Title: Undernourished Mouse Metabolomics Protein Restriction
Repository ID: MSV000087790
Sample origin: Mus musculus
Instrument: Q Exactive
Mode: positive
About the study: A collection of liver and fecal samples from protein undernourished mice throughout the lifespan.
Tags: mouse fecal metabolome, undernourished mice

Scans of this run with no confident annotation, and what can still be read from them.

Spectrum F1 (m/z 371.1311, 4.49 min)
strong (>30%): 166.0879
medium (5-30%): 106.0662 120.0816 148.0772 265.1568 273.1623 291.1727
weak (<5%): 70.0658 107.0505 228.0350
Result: Best ion formula, uncertain: C16H23N2O6S+. This ion alone may not settle the call. (p = 0.53).
Peak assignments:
  70.0658 C4H8N+
  106.0662 C7H8N+
  120.0816 C8H10N+
  148.0772 C9H10NO+
  166.0879 C9H12NO2+
  265.1568 C14H21N2O3+
  273.1623 C16H21N2O2+ (H2O4S lost)
  291.1727 C16H23N2O3+ (SO3 lost)

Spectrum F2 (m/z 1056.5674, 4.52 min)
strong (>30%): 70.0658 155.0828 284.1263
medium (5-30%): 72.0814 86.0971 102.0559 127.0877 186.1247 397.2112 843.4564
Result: Best ion formula, uncertain: C46H78N11O17+. (p = 0.60).
Peak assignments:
  70.0658 C4H8N+
  72.0814 C4H10N+
  86.0971 C5H12N+
  102.0559 C4H8NO2+
  127.0877 C6H11N2O+
  155.0828 C7H11N2O2+
  186.1247 C8H16N3O2+

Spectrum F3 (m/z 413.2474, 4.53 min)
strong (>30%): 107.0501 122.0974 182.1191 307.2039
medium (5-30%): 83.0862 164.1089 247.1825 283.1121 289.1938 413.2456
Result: Best ion formula, uncertain: C24H33N2O4+. A better scan would help confirm this. (p = 0.85).
Peak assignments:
  83.0862 C6H11+
  107.0501 C7H7O+
  122.0974 C8H12N+
  164.1089 C10H14NO+
  182.1191 C10H16NO2+
  247.1825 C15H23N2O+
  283.1121 C16H15N2O3+
  307.2039 C17H27N2O3+
  413.2456 C24H33N2O4+ (precursor)

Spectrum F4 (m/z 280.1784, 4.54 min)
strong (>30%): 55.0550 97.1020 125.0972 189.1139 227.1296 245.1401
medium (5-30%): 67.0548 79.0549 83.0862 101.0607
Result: Likely formula C12H22O6 ([M+NH4]+, ion C12H26NO6+). A better scan would help confirm this. (p = 0.90).
Peak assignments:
  55.0550 C4H7+
  67.0548 C5H7+
  79.0549 C6H7+
  83.0862 C6H11+
  97.1020 C7H13+
  101.0607 C5H9O2+
  125.0972 C8H13O+
  189.1139 C9H17O4+ (C3H9NO2 lost)
  227.1296 C12H19O4+ (2 H2O + NH3 lost)
  245.1401 C12H21O5+ (H2O + NH3 lost)

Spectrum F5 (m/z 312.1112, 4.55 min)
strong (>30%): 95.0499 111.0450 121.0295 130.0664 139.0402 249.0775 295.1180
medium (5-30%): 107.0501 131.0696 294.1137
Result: Composition C14H18NO7+; not identified further. A better scan would help confirm this. (p = 0.95).
Peak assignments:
  95.0499 C6H7O+
  107.0501 C7H7O+
  111.0450 C6H7O2+
  121.0295 C7H5O2+
  139.0402 C7H7O3+
  249.0775 C13H13O5+ (CH5NO2 lost)

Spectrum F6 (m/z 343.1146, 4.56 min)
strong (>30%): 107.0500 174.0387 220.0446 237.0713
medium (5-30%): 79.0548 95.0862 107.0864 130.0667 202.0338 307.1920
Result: Candidate ion formulas, none certain: C12H20N2NaO8+ 0.08.

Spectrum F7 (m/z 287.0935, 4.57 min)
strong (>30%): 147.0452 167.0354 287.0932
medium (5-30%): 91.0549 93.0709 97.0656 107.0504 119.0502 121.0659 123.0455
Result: [M+H]+ of C16H14O5; best candidate, uncertain: Sakuranetin, COc1cc(O)c2c(c1)OC(c1ccc(O)cc1)CC2=O. (p = 0.66).
Candidates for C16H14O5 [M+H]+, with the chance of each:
  Sakuranetin, COc1cc(O)c2c(c1)OC(c1ccc(O)cc1)CC2=O, p=66%
  Poriol, Cc1c(O)cc2c(c1O)C(=O)CC(c1ccc(O)cc1)O2, p=9%
  COc1cc(O)cc2c1C(=O)CC(c1ccc(O)cc1)O2, p=5%
  Helichrysetin, COc1cc(O)cc(O)c1C(=O)C=Cc1ccc(O)cc1, p=4%
  5,7,4'-trihydroxy-8-methylflavanone, Cc1c(O)cc(O)c2c1OC(c1ccc(O)cc1)CC2=O, p=4%
  not listed, p=12%
Peak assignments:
  91.0549 C7H7+
  93.0709 C7H9+
  97.0656 C6H9O+
  107.0504 C7H7O+
  119.0502 C8H7O+
  121.0659 C8H9O+
  123.0455 C7H7O2+
  147.0452 C9H7O2+
  167.0354 C8H7O4+
  287.0932 C16H15O5+ (precursor)

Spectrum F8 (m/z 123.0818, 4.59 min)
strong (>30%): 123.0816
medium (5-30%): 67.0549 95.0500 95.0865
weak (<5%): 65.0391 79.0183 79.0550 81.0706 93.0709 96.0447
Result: Likely formula C8H10O ([M+H]+, ion C8H11O+). A better scan would help confirm this. (p = 0.70).
Candidates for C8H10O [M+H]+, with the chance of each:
  4-Ethylphenol, CCc1ccc(O)cc1, p=5%
  2-Phenylethanol, OCCc1ccccc1, p=3%
  2-Ethylphenol, CCc1ccccc1O, p=3%
  not listed, p=89%
Peak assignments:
  65.0391 C5H5+ (C3H6O lost)
  67.0549 C5H7+ (C3H4O lost)
  79.0183 C5H3O+ (C3H8 lost)
  79.0550 C6H7+ (C2H4O lost)
  81.0706 C6H9+ (C2H2O lost)
  93.0709 C7H9+ (CH2O lost)
  95.0500 C6H7O+ (C2H4 lost)
  95.0865 C7H11+ (CO lost)
  123.0816 C8H11O+ (precursor)

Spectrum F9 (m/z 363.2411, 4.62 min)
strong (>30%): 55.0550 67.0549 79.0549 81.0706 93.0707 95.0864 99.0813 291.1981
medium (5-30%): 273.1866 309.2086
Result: Likely formula C18H34O7 ([M+H]+, ion C18H35O7+). A better scan would help confirm this. (p = 0.90).
Peak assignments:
  55.0550 C4H7+
  67.0549 C5H7+
  79.0549 C6H7+
  81.0706 C6H9+
  93.0707 C7H9+
  95.0864 C7H11+
  99.0813 C6H11O+
  273.1866 C18H25O2+ (H10O5 lost)
  291.1981 C18H27O3+ (H8O4 lost)
  309.2086 C18H29O4+ (3 H2O lost)

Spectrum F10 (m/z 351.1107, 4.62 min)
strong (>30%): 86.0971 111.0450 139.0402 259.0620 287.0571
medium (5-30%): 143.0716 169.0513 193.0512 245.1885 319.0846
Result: Precursor loses CH4O to 319.0846. Low-mass fragments fit 86.0971 C5H12N+. Candidate ion formulas, none certain: C18H15N4O4+ 0.15.

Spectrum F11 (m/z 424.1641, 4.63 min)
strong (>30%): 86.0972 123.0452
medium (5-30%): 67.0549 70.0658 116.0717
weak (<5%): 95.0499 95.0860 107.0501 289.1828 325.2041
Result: Best ion formula, uncertain: C20H26NO9+. (p = 0.60).
Peak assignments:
  67.0549 C5H7+
  95.0499 C6H7O+
  123.0452 C7H7O2+

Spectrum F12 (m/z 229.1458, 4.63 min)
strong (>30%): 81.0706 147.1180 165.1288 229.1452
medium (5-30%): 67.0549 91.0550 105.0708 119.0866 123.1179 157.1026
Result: Composition C12H21O4+; not identified further. A better scan would help confirm this. (p = 0.98).
Peak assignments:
  67.0549 C5H7+
  81.0706 C6H9+
  91.0550 C7H7+
  105.0708 C8H9+
  119.0866 C9H11+
  123.1179 C9H15+
  147.1180 C11H15+ (CH6O4 lost)
  157.1026 C12H13+ (H8O4 lost)
  165.1288 C11H17O+ (CH2O2 + H2O lost)
  229.1452 C12H21O4+ (precursor)

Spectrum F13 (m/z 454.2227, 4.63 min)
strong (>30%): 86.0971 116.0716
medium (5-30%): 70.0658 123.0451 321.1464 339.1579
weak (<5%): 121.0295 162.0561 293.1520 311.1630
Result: Low-mass fragments fit 116.0716 C5H10NO2+, 86.0971 C5H12N+, 70.0658 C4H8N+.

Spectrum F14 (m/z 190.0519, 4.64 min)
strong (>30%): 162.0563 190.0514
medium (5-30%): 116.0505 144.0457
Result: [M+H]+ of C10H7NO3, probably Kynurenic acid, O=C(O)c1cc(=O)c2ccccc2[nH]1. Likely class: Quinolines and derivatives. (p = 0.79).
Candidates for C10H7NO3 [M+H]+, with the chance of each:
  Kynurenic acid, O=C(O)c1cc(=O)c2ccccc2[nH]1, p=79%
  8-hydroxy-2-quinolinecarboxylic acid, O=C(O)c1ccc2cccc(O)c2n1, p=5%
  not listed, p=16%
Peak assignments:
  116.0505 C8H6N+ (C2H2O3 lost)
  144.0457 C9H6NO+ (CH2O2 lost)
  162.0563 C9H8NO2+ (CO lost)
  190.0514 C10H8NO3+ (precursor)

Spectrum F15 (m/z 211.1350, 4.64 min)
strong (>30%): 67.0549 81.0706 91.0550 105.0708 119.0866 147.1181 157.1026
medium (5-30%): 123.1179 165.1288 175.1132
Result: Composition C12H19O3+; not identified further. A better scan would help confirm this. (p = 0.98).
Peak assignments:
  67.0549 C5H7+
  81.0706 C6H9+
  91.0550 C7H7+
  105.0708 C8H9+
  119.0866 C9H11+ (C3H8O3 lost)
  123.1179 C9H15+ (C3H4O3 lost)
  147.1181 C11H15+ (CH2O2 + H2O lost)
  157.1026 C12H13+ (3 H2O lost)
  165.1288 C11H17O+ (CH2O2 lost)
  175.1132 C12H15O+ (2 H2O lost)

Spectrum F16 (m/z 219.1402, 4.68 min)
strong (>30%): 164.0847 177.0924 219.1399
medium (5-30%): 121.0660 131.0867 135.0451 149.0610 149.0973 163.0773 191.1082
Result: Composition C14H19O2+; not identified further. A better scan would help confirm this. (p = 0.97).
Candidates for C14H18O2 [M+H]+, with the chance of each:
  2,2,7,7-tetramethyl-3,6-dihydrofuro[3,2-g][1]benzofuran, CC1(C)Cc2ccc3c(c2O1)OC(C)(C)C3, p=11%
  3,8-dimethyl-2,3,4,7,8,9-hexahydropyrano[2,3-g]chromene, CC1COc2cc3c(cc2C1)OCC(C)C3, p=5%
  2,2-dimethyl-7-(2-methylprop-2-enoxy)-3H-1-benzofuran, C=C(C)COc1cccc2c1OC(C)(C)C2, p=4%
  not listed, p=80%
Peak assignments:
  121.0660 C8H9O+ (C6H10O lost)
  131.0867 C10H11+ (C4H8O2 lost)
  135.0451 C8H7O2+ (C6H12 lost)
  149.0610 C9H9O2+ (C5H10 lost)
  149.0973 C10H13O+ (C4H6O lost)
  163.0773 C10H11O2+ (C4H8 lost)
  177.0924 C11H13O2+ (C3H6 lost)
  191.1082 C12H15O2+ (C2H4 lost)
  219.1399 C14H19O2+ (precursor)

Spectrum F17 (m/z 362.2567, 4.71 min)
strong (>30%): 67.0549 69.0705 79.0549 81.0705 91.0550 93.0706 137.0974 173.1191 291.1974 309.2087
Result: [M+NH4]+ of C18H32O6; a weak lead is delta14-9-PhytoF, CCC(O)C=CC(O)C1CC(O)C(CCCCCCCC(=O)O)O1 or something close to it. (p = 0.52).
Candidates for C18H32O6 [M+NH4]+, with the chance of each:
  delta14-10-PhytoF, CCC(O)C=CC1OC(C(O)CCCCCCCC(=O)O)CC1O, p=12%
  delta14-9-PhytoF, CCC(O)C=CC(O)C1CC(O)C(CCCCCCCC(=O)O)O1, p=6%
  FA 18:2+4O, CCC(O)C1CC(O)C(C=CC(O)CCCCCCCC(=O)O)O1, p=6%
  delta10-13-PhytoF, CCC1OC(C(O)C=CC(O)CCCCCCCC(=O)O)CC1O, p=5%
  not listed, p=71%
Peak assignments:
  67.0549 C5H7+
  69.0705 C5H9+
  79.0549 C6H7+
  81.0705 C6H9+
  91.0550 C7H7+
  93.0706 C7H9+
  137.0974 C9H13O+
  173.1191 C9H17O3+
  291.1974 C18H27O3+ (H9NO3 lost)
  309.2087 C18H29O4+ (2 H2O + NH3 lost)

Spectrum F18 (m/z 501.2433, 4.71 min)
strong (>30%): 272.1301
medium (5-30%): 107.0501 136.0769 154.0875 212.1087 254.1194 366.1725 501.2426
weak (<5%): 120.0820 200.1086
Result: Best ion formula, uncertain: C30H33N2O5+. (p = 0.76).
Peak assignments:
  107.0501 C7H7O+
  136.0769 C8H10NO+
  154.0875 C8H12NO2+
  200.1086 C13H14NO+
  212.1087 C14H14NO+
  254.1194 C16H16NO2+
  272.1301 C16H18NO3+
  366.1725 C22H24NO4+
  501.2426 C30H33N2O5+ (precursor)

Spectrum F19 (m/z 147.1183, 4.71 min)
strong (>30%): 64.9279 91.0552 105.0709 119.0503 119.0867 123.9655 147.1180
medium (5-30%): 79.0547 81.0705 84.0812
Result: Precursor loses C2H4 to 119.0867, C3H6 to 105.0709, C4H8 to 91.0552, C5H8 to 79.0547.

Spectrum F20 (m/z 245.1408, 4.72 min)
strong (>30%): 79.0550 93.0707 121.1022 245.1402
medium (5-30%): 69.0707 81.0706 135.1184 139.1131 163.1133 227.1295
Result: Composition C12H21O5+; not identified further. A better scan would help confirm this. (p = 0.93).
Peak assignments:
  69.0707 C5H9+
  79.0550 C6H7+
  81.0706 C6H9+
  93.0707 C7H9+
  121.1022 C9H13+
  135.1184 C10H15+
  139.1131 C9H15O+
  163.1133 C11H15O+ (CH6O4 lost)
  227.1295 C12H19O4+ (H2O lost)
  245.1402 C12H21O5+ (precursor)

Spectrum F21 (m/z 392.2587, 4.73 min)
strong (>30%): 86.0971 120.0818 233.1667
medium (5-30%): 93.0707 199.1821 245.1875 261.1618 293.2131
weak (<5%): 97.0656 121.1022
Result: [M+H]+ of C21H33N3O4; a weak lead is Phe-Leu-Ile, CCC(C)C(NC(=O)C(CC(C)C)NC(=O)C(N)Cc1ccccc1)C(=O)O or something close to it. Likely class: Polypeptides. (p = 0.52).
Peak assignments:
  86.0971 C5H12N+
  93.0707 C7H9+
  97.0656 C6H9O+
  120.0818 C8H10N+
  121.1022 C9H13+
  199.1821 C11H23N2O+
  233.1667 C14H21N2O+
  245.1875 C12H25N2O3+
  261.1618 C15H21N2O2+
  293.2131 C18H29O3+ (C3H5N3O lost)

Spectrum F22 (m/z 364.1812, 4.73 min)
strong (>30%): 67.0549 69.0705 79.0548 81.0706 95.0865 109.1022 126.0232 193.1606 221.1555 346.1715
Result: Precursor loses H2O to 346.1715. Candidate ion formulas, none certain: C16H30NO6S+ 0.59. If right, neutral C16H29NO6S, [M+H]+. Under C16H30NO6S+: fragments: 346.1715 C16H28NO5S+, 221.1555 C14H21O2+, 193.1606 C13H21O+, 126.0232 C2H8NO3S+, 109.1022 C8H13+, 95.0865 C7H11+, 81.0706 C6H9+, 79.0548 C6H7+, 69.0705 C5H9+, 67.0549 C5H7+.

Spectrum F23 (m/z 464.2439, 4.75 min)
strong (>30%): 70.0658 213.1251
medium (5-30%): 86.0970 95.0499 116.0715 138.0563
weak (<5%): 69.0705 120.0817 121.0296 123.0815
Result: Low-mass fragments fit 116.0715 C5H10NO2+, 86.0970 C5H12N+, 70.0658 C4H8N+. Candidate ion formulas, none certain: C21H39NO8P+ 0.18.

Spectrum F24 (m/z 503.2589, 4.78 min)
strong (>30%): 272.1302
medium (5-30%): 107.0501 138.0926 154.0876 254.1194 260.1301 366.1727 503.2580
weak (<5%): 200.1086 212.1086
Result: Best ion formula, uncertain: C30H35N2O5+. (p = 0.64).
Peak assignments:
  107.0501 C7H7O+
  138.0926 C8H12NO+
  154.0876 C8H12NO2+
  212.1086 C14H14NO+
  254.1194 C16H16NO2+
  260.1301 C15H18NO3+
  272.1302 C16H18NO3+
  366.1727 C22H24NO4+
  503.2580 C30H35N2O5+ (precursor)

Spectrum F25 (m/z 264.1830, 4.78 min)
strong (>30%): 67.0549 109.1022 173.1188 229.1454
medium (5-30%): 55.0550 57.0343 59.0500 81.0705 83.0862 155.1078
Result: A weak lead: MG 9:1;O, C12H22O5, [M+NH4]+. A better scan would help confirm this. (p = 0.52).
Peak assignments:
  55.0550 C4H7+
  57.0343 C3H5O+
  59.0500 C3H7O+
  67.0549 C5H7+
  81.0705 C6H9+
  83.0862 C6H11+
  109.1022 C8H13+
  155.1078 C9H15O2+
  173.1188 C9H17O3+ (C3H9NO2 lost)
  229.1454 C12H21O4+ (H2O + NH3 lost)

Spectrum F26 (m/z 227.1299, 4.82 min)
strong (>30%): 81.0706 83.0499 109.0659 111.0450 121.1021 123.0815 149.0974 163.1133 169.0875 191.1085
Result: Likely formula C12H18O4 ([M+H]+, ion C12H19O4+). A better scan would help confirm this. (p = 0.86).
Peak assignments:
  81.0706 C6H9+
  83.0499 C5H7O+
  109.0659 C7H9O+
  111.0450 C6H7O2+
  121.1021 C9H13+
  123.0815 C8H11O+
  149.0974 C10H13O+ (C2H6O3 lost)
  163.1133 C11H15O+ (CH2O2 + H2O lost)
  169.0875 C9H13O3+ (C3H6O lost)
  191.1085 C12H15O2+ (2 H2O lost)

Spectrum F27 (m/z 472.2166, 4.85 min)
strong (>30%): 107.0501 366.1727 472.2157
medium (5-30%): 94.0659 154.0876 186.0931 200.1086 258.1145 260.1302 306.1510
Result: Best ion formula, uncertain: C22H34NO10+. A better scan would help confirm this. (p = 0.80).
Peak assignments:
  107.0501 C7H7O+
  154.0876 C8H12NO2+
  186.0931 C12H12NO+
  200.1086 C13H14NO+
  258.1145 C15H16NO3+
  260.1302 C15H18NO3+
  306.1510 C20H20NO2+
  472.2157 C22H34NO10+ (precursor)

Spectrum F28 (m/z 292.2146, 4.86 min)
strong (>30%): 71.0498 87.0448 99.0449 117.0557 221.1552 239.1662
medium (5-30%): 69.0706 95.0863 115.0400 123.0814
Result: A weak lead: FA 14:1;O3, C14H26O5, [M+NH4]+. (p = 0.72).
Peak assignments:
  69.0706 C5H9+
  71.0498 C4H7O+
  87.0448 C4H7O2+
  95.0863 C7H11+
  99.0449 C5H7O2+
  115.0400 C5H7O3+
  117.0557 C5H9O3+
  123.0814 C8H11O+
  221.1552 C14H21O2+ (H9NO3 lost)
  239.1662 C14H23O3+ (2 H2O + NH3 lost)

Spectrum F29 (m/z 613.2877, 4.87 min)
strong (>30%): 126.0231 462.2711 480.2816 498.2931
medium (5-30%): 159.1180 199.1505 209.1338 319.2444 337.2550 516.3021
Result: [M+NH4]+ of C26H45NO10S2; a weak lead is 3-Sulfocholyltaurine, CC(CCC(=O)NCCS(=O)(=O)O)C1CCC2C3C(O)CC4CC(OS(=O)(=O)O)CCC4(C)C3CC(O)C12C or something close to it. Likely class: Steroids and steroid derivatives. (p = 0.52).
Candidates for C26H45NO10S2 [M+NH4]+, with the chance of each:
  3-Sulfocholyltaurine, CC(CCC(=O)NCCS(=O)(=O)O)C1CCC2C3C(O)CC4CC(OS(=O)(=O)O)CCC4(C)C3CC(O)C12C, p=26%
  CC(CCC(=O)NCCS(=O)(=O)O)C1CCC2C3C(OS(=O)(=O)O)CC4CC(O)CCC4(C)C3CC(O)C12C, p=16%
  not listed, p=58%
Peak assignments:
  126.0231 C2H8NO3S+
  159.1180 C12H15+
  199.1505 C15H19+
  498.2931 C23H48NO6S2+
  516.3021 C26H46NO7S+ (H3NO3S lost)

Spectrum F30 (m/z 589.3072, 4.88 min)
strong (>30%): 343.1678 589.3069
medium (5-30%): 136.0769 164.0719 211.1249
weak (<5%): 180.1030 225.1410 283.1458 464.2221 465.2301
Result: [M+H]+ of C33H40N4O6; best candidate, uncertain: C=CC1=C(C)C(CC2=NC(=Cc3[nH]c(CC4NC(=O)C(C)=C4CC)c(C)c3CCC(=O)O)C(CCC(=O)O)=C2C)NC1=O. Likely class: Tetrapyrroles and derivatives. (p = 0.64).
Candidates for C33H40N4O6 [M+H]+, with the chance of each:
  C=CC1=C(C)C(CC2=NC(=Cc3[nH]c(CC4NC(=O)C(C)=C4CC)c(C)c3CCC(=O)O)C(CCC(=O)O)=C2C)NC1=O, p=64%
  not listed, p=36%
Peak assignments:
  136.0769 C8H10NO+
  164.0719 C9H10NO2+
  180.1030 C10H14NO2+
  211.1249 C14H15N2+
  225.1410 C15H17N2+
  283.1458 C17H19N2O2+
  589.3069 C33H41N4O6+ (precursor)

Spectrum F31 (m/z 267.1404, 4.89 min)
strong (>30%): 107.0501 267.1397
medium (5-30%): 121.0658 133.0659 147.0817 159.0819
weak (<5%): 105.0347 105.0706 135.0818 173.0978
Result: Best ion formula, uncertain: C18H19O2+. (p = 0.80).
Candidates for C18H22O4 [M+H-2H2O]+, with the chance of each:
  Enterodiol, OCC(Cc1cccc(O)c1)C(CO)Cc1cccc(O)c1, p=20%
  not listed, p=80%
Peak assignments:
  105.0706 C8H9+
  107.0501 C7H7O+
  121.0658 C8H9O+
  133.0659 C9H9O+
  147.0817 C10H11O+
  159.0819 C11H11O+
  267.1397 C18H19O2+ (precursor)

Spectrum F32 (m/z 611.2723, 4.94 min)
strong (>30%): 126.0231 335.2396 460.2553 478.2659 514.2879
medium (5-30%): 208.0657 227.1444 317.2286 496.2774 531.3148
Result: Likely formula C26H43NO10S2 ([M+NH4]+, ion C26H47N2O10S2+). A better scan would help confirm this. (p = 0.79).
Peak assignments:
  126.0231 C2H8NO3S+
  208.0657 C7H14NO4S+
  227.1444 C16H19O+
  496.2774 C23H46NO6S2+
  514.2879 C26H44NO7S+ (H3NO3S lost)
  531.3148 C26H47N2O7S+ (SO3 lost)

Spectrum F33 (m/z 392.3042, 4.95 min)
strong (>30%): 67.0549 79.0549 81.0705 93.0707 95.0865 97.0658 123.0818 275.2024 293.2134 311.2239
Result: Best ion formula, uncertain: C20H42NO6+. (p = 0.69).
Peak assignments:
  67.0549 C5H7+
  79.0549 C6H7+
  81.0705 C6H9+
  93.0707 C7H9+
  95.0865 C7H11+
  97.0658 C6H9O+
  123.0818 C8H11O+
  275.2024 C18H27O2+
  293.2134 C18H29O3+ (C2H13NO3 lost)
  311.2239 C18H31O4+ (C2H11NO2 lost)

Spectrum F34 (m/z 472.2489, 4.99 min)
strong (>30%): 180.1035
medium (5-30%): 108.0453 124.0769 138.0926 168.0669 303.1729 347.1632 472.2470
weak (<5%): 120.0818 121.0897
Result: Best ion formula, uncertain: C25H34N3O6+. A better scan would help confirm this. (p = 0.89).
Peak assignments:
  108.0453 C6H6NO+
  124.0769 C7H10NO+
  138.0926 C8H12NO+
  168.0669 C8H10NO3+
  180.1035 C10H14NO2+
  303.1729 C17H23N2O3+
  472.2470 C25H34N3O6+ (precursor)
